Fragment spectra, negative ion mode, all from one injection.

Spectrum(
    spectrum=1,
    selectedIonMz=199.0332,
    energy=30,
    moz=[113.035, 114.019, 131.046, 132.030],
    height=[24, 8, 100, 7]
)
Not annotated. Elutes at 0.6 min.

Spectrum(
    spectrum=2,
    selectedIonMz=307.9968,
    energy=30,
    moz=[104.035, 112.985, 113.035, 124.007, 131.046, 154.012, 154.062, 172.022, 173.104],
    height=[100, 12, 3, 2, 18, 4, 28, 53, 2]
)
Unassigned. Elutes at 0.6 min.

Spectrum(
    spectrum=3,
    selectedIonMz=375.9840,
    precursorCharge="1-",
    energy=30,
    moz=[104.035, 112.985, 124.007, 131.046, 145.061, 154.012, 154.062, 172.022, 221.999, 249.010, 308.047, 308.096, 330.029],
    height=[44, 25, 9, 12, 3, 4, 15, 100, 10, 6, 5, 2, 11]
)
Unknown. Elutes at 0.6 min.

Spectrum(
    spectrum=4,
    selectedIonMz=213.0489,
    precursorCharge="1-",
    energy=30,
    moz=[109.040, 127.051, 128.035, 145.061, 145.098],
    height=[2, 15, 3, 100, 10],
    annotation=["", "C5H7N2O2- (CH3NaO3 lost)", "", "C5H9N2O3- (CHNaO2 lost)", ""]
)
[M-H+HCOONa]- of C5H10N2O3, probably Glutamine, NC(=O)CCC(N)C(=O)O. Likely class: Carboxylic acids and derivatives. This ion alone may not settle the call. Elutes at 0.6 min.

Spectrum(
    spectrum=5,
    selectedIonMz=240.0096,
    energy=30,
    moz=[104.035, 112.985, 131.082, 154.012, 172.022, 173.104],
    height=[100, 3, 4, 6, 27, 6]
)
Candidate ion formulas, none certain: C6H11NO5PS-, score 0.09. Elutes at 0.6 min.

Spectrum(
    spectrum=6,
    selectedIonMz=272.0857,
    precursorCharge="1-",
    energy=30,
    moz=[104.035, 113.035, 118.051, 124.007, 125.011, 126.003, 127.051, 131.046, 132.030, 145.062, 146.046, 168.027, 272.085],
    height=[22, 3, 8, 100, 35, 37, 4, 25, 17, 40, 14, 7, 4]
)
No annotation. Elutes at 0.6 min.

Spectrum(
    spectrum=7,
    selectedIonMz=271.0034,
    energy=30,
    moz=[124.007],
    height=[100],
    annotation=["C2H6NO3S-"]
)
Tentative composition C4H12N2NaO6S2-. This ion alone may not settle the call. Elutes at 0.6 min.

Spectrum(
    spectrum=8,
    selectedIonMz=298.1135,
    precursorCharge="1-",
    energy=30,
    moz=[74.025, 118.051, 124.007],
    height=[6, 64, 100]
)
Ion formula C10H20NO9-; adduct and structure open. This scan alone may not settle the call. Much of the strong signal is not assigned to this ion. Elutes at 0.6 min.

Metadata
Species: Mus musculus
MS platform: Thermo Orbitrap Exploris 120
Extract: 80% methanol-water
Strain: C57BL/6J
Time: 8 weeks
Treatment: sodium fluoride (gavage)
Dose: 12 mg/kg
Material: ileal contents
Study: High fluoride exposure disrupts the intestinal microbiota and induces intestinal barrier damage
